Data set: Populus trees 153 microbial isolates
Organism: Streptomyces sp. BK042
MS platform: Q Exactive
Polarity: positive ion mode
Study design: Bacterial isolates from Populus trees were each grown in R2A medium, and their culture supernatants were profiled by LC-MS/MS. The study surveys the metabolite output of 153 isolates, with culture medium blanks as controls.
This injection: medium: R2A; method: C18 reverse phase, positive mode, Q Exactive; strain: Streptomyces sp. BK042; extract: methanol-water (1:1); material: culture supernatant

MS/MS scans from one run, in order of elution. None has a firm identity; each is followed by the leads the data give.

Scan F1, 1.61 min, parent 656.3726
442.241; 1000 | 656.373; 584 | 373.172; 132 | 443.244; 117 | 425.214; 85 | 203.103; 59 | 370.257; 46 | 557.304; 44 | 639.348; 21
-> No formula scored well. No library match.

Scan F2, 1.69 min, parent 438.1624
263.114; 1000 "C12H15N4O3+" | 274.082; 383 "C13H12N3O4+" | 291.109; 328 | 217.061; 322 "C11H9N2O3+" | 403.125; 264 "C18H19N4O7+" | 292.093; 225 "C13H14N3O5+" | 264.098; 215 "C12H14N3O4+" | 235.072; 171 "C11H11N2O4+" | 246.087; 162 "C12H12N3O3+" | 253.082; 101 "C11H13N2O5+" | 252.098; 92 "C11H14N3O4+" | 234.087; 84 "C11H12N3O3+" | 264.118; 55 | 218.093; 49 "C11H12N3O2+" | 421.135; 39 | 166.086; 35 | 275.086; 29 | 129.102; 29
-> Best ion formula, uncertain: C18H24N5O8+.

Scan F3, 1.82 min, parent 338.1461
338.146; 1000 "precursor" | 227.139; 529 "C11H19N2O3+" | 114.055; 499 "C5H8NO2+" | 214.107; 443 "C10H16NO4+" | 168.102; 348 "C9H14NO2+" | 273.145; 316 | 112.087; 294 "C5H10N3+" | 206.048; 224 | 178.053; 195 | 294.156; 185 "C13H20N5O3+" | 321.122; 159 | 142.032; 150 | 228.143; 150 | 234.124; 130 "C12H16N3O2+" | 113.071; 117 "C5H9N2O+" | 137.071; 116 "C7H9N2O+" | 215.111; 115 | 274.148; 109
-> Best ion formula, uncertain: C14H20N5O5+.

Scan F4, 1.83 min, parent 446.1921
237.123; 1000 "C12H17N2O3+" | 192.102; 781 "C11H14NO2+" | 136.076; 678 "C8H10NO+" | 265.118; 352 "C13H17N2O4+" | 283.129; 331 "C13H19N2O5+" | 182.081; 212 "C9H12NO3+" | 247.108; 84 "C13H15N2O3+" | 202.086; 76 "C12H12NO2+" | 293.113; 71 "C14H17N2O5+" | 165.055; 70 "C9H9O3+" | 238.127; 66 | 193.105; 44 | 230.081; 42 "C13H12NO3+" | 215.103; 38 | 219.113; 37 | 233.149; 35 | 428.181; 33 | 266.122; 33
-> Tentatively Tyr-Thr-Tyr, CC(O)C(NC(=O)C(N)Cc1ccc(O)cc1)C(=O)NC(Cc1ccc(O)cc1)C(=O)O or a related isomer (C22H27N3O7, [M+H]+). Class: Polypeptides.
Structure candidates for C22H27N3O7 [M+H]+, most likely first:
  Tyr-Thr-Tyr, CC(O)C(NC(=O)C(N)Cc1ccc(O)cc1)C(=O)NC(Cc1ccc(O)cc1)C(=O)O: 53%
  Thr-Tyr-Tyr, CC(O)C(N)C(=O)NC(Cc1ccc(O)cc1)C(=O)NC(Cc1ccc(O)cc1)C(=O)O: 3%
  other: 44%

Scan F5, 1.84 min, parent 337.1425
227.139; 1000 "C11H19N2O3+" | 114.055; 910 "C5H8NO2+" | 214.107; 852 "C10H16NO4+" | 273.144; 751 "C12H21N2O5+" | 206.048; 721 "C7H12NO4S+" | 168.102; 661 "C9H14NO2+" | 178.053; 491 "C6H12NO3S+" | 142.032; 338 "C6H8NOS+" | 295.132; 306 "C11H23N2O5S+" | 231.134; 233 "C10H19N2O4+" | 170.027; 210 "C7H8NO2S+" | 200.079; 188 "C8H12N2O4+•" | 255.116; 175 "C12H19N2O2S+" | 291.137; 165 "C12H23N2O4S+" | 188.038; 145 "C7H10NO3S+" | 319.132; 141 "C13H23N2O5S+" | 218.102; 130 "C9H16NO5+" | 160.043; 129 "C6H10NO2S+"
-> Best ion formula, uncertain: C13H25N2O6S+.

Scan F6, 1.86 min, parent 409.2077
200.140; 1000 "C9H18N3O2+" | 183.113; 124 "C9H15N2O2+" | 228.135; 114 "C10H18N3O3+" | 155.118; 108 "C8H15N2O+" | 368.091; 77 | 201.143; 51 | 182.081; 47 "C9H12NO3+" | 141.102; 41 "C7H13N2O+" | 189.087; 38 | 156.077; 33 | 375.155; 32 | 327.064; 29 | 136.076; 28 | 367.198; 28 | 409.210; 24 "precursor" | 333.144; 22 | 166.086; 20
-> Tentatively Asn-Leu-Tyr, CC(C)CC(NC(=O)C(N)CC(N)=O)C(=O)NC(Cc1ccc(O)cc1)C(=O)O or a related isomer (C19H28N4O6, [M+H]+).
Structure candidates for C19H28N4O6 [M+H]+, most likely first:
  Asn-Leu-Tyr, CC(C)CC(NC(=O)C(N)CC(N)=O)C(=O)NC(Cc1ccc(O)cc1)C(=O)O: 42%
  Asn-Ile-Tyr, CCC(C)C(NC(=O)C(N)CC(N)=O)C(=O)NC(Cc1ccc(O)cc1)C(=O)O: 10%
  other: 48%

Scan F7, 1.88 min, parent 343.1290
178.050; 1000 "C9H8NO3+" | 343.129; 384 "precursor" | 166.086; 198 "C9H12NO2+" | 120.081; 195 "C8H10N+" | 299.139; 65 "C17H19N2O3+" | 189.087; 51 "C7H13N2O4+" | 116.071; 46 "C5H10NO2+" | 179.053; 46 | 134.060; 44 "C8H8NO+" | 152.071; 31 | 214.086; 27 | 201.123; 25 | 150.055; 23 | 253.134; 23
-> C18H19N2O5+; most likely C18H18N2O5 as [M+H]+. No structure assigned.

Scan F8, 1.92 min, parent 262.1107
130.086; 1000 "C6H12NO2+" | 216.105; 893 "C10H18NO2S+" | 146.100; 850 "C7H16NS+" | 262.110; 738 "precursor" | 116.071; 640 "C5H10NO2+" | 132.102; 606 "C6H14NO2+" | 169.086; 550 "C9H13O3+" | 144.102; 445 "C7H14NO2+" | 120.081; 421 "C8H10N+" | 188.070; 196 | 216.122; 170 | 101.060; 169 "C5H9O2+" | 245.092; 159 | 227.128; 156 | 112.076; 156 "C6H10NO+" | 190.107; 156 "C8H16NO4+" | 160.079; 131 "C7H14NOS+" | 130.050; 104 "C5H8NO3+"
-> Best ion formula, uncertain: C11H20NO4S+.

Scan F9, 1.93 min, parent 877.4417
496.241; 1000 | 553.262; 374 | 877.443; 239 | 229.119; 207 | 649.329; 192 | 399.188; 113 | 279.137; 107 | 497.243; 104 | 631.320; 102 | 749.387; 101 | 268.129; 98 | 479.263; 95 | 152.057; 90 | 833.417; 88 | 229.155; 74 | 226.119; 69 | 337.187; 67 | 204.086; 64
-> No formula scored well. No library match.

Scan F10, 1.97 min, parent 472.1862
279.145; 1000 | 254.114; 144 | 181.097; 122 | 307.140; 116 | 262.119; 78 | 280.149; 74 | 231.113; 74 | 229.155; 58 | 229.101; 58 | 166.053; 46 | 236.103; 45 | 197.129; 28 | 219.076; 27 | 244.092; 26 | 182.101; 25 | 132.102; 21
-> No formula scored well. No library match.

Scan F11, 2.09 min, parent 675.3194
217.118; 1000 "C9H17N2O4+" | 346.125; 805 "C13H20N3O8+" | 217.082; 394 "C8H13N2O5+" | 631.323; 277 | 630.320; 255 "C27H46N6O11+•" | 517.237; 70 "C18H37N4O13+" | 431.213; 61 | 197.129; 60 "C10H17N2O2+" | 347.128; 60 | 428.188; 59 "C15H30N3O11+" | 328.114; 56 | 189.086; 55 "C7H13N2O4+" | 305.149; 51 | 459.208; 47 | 218.122; 46 | 171.076; 44 "C7H11N2O3+" | 243.134; 43 "C11H19N2O4+" | 318.130; 42 "C12H20N3O7+"
-> Best ion formula, uncertain: C28H47N6O13+.

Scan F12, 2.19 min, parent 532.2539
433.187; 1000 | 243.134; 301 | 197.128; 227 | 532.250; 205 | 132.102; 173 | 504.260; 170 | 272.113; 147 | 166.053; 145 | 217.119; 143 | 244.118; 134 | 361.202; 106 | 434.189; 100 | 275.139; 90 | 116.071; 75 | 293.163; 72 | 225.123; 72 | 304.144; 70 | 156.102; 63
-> Neutral losses: CO to 504.260. Small ions: 156.102 C8H14NO2+, 132.102 C6H14NO2+, 116.071 C5H10NO2+. No formula scored well. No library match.

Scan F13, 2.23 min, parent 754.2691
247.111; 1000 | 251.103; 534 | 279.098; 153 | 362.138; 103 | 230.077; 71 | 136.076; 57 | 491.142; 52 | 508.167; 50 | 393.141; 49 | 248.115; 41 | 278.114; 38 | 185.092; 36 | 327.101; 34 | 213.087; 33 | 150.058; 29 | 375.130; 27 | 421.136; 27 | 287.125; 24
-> Small ions: 136.076 C8H10NO+. No formula scored well. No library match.

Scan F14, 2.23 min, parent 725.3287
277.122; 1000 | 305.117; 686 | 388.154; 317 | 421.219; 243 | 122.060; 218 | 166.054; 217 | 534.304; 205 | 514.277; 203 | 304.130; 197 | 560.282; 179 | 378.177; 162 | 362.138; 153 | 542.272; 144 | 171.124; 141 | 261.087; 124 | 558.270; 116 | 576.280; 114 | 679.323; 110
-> Neutral losses: CH2O2 to 679.323. Small ions: 171.124 C7H15N4O+, 122.060 C7H8NO+. No formula scored well. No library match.

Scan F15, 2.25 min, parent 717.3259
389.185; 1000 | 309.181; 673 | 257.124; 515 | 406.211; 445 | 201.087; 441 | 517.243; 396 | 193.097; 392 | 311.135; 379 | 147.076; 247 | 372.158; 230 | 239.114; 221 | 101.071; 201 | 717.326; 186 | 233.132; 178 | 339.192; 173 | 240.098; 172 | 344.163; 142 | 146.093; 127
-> Small ions: 147.076 C5H11N2O3+, 146.093 C5H12N3O2+, 101.071 C4H9N2O+. No formula scored well. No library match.

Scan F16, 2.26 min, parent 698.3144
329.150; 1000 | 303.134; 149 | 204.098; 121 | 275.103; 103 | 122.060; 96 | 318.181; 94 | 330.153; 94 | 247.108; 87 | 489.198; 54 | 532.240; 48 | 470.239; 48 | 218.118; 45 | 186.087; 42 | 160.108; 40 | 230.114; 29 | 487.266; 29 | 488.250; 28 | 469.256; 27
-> Small ions: 122.060 C7H8NO+. Formula candidates: C32H48N3O14+ (score 0.08, explains 100%). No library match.

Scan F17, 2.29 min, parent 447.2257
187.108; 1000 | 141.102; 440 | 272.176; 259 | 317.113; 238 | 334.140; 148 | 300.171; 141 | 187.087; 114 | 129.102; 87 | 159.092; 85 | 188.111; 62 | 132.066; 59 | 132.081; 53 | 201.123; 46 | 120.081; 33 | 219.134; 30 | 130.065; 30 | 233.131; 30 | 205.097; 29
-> Small ions: 159.092 C10H11N2+, 141.102 C7H13N2O+, 132.081 C9H10N+, 132.066 C5H10NO3+, 129.102 C6H13N2O+. Formula candidates: C19H33N6NaO3P+ (score 0.13, explains 96%). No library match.

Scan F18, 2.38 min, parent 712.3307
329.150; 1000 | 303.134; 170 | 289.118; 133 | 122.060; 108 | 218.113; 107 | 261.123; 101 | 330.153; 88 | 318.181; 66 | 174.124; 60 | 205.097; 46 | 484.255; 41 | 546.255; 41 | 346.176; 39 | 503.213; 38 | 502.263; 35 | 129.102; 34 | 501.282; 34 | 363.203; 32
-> Small ions: 174.124 C7H16N3O2+, 122.060 C7H8NO+. No formula scored well. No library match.

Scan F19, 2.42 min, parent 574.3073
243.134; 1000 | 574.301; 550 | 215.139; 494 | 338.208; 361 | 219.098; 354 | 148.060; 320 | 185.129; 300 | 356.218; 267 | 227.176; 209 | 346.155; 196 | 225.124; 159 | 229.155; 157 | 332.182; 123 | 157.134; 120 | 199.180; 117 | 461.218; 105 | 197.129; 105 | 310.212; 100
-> Small ions: 157.134 C8H17N2O+, 148.060 C5H10NO4+. Formula candidates: C25H44N5O10+ (score 0.09, explains 92%). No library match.

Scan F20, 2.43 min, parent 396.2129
237.124; 1000 "C12H17N2O3+" | 192.102; 691 "C11H14NO2+" | 136.076; 607 "C8H10NO+" | 233.150; 424 "C10H21N2O4+" | 265.118; 365 "C13H17N2O4+" | 179.045; 222 "C8H7N2O3+" | 132.066; 99 "C5H10NO3+" | 132.102; 96 "C6H14NO2+" | 240.123; 94 "C12H18NO4+" | 247.108; 89 "C13H15N2O3+" | 396.209; 84 "precursor" | 120.081; 82 "C8H10N+" | 238.127; 78 | 282.143; 74 | 378.201; 74 "C19H28N3O5+" | 243.134; 67 "C11H19N2O4+" | 151.050; 67 "C7H7N2O2+" | 116.071; 64 "C5H10NO2+"
-> Tentatively Tyr-Leu-Thr, CC(C)CC(NC(=O)C(N)Cc1ccc(O)cc1)C(=O)NC(C(=O)O)C(C)O or a related isomer (C19H29N3O6, [M+H]+).

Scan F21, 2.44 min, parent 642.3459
472.240; 1000 "C20H34N5O8+" | 262.103; 626 "C9H16N3O6+" | 339.203; 450 | 244.093; 344 "C9H14N3O5+" | 245.077; 301 "C9H13N2O6+" | 211.144; 236 "C11H19N2O2+" | 183.149; 178 "C10H19N2O+" | 473.244; 139 | 268.166; 102 "C13H22N3O3+" | 375.188; 90 "C15H27N4O7+" | 242.150; 81 "C11H20N3O3+" | 101.071; 75 "C4H9N2O+" | 455.213; 71 "C20H31N4O8+" | 340.206; 51 | 396.224; 50 | 263.107; 38 | 353.254; 31 | 481.313; 31
-> Best ion formula, uncertain: C28H48N7O10+.

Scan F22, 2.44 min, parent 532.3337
300.192; 1000 "C14H26N3O4+" | 187.108; 966 "C8H15N2O3+" | 199.180; 364 "C11H23N2O+" | 227.175; 324 "C12H23N2O2+" | 159.113; 303 "C7H15N2O2+" | 255.170; 247 "C13H23N2O3+" | 233.150; 232 "C10H21N2O4+" | 215.139; 79 "C10H19N2O3+" | 328.223; 72 "C16H30N3O4+" | 301.196; 66 | 188.111; 52 | 385.281; 38 | 413.277; 37 | 282.181; 33 | 231.098; 24 | 346.234; 24 | 212.092; 23 | 228.179; 22
-> Best ion formula, uncertain: C24H46N5O8+.

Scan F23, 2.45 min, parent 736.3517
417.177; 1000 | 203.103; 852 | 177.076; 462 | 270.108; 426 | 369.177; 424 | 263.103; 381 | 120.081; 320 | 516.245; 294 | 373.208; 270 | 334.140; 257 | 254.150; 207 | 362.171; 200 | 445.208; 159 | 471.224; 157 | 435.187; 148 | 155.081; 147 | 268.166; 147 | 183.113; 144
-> Small ions: 155.081 C7H11N2O2+, 120.081 C8H10N+. Commonly read as 120.081 (phenylalanine immonium), though other structures fit. No formula scored well. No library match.

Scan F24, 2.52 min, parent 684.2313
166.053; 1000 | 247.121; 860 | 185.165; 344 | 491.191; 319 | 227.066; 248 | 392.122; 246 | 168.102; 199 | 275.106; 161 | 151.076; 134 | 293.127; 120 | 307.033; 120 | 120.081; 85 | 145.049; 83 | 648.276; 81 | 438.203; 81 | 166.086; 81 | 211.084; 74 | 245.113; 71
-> Small ions: 151.076 C9H11O2+, 120.081 C8H10N+. No formula scored well. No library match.

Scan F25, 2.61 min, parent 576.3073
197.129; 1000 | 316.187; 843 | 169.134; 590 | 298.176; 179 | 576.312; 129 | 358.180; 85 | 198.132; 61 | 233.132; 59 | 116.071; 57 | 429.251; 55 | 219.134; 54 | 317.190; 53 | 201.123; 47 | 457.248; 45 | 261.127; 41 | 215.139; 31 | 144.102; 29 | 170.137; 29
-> Small ions: 169.134 C9H17N2O+, 116.071 C5H10NO2+. Formula candidates: C33H42N3O6+ (score 0.26, explains 93%). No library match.
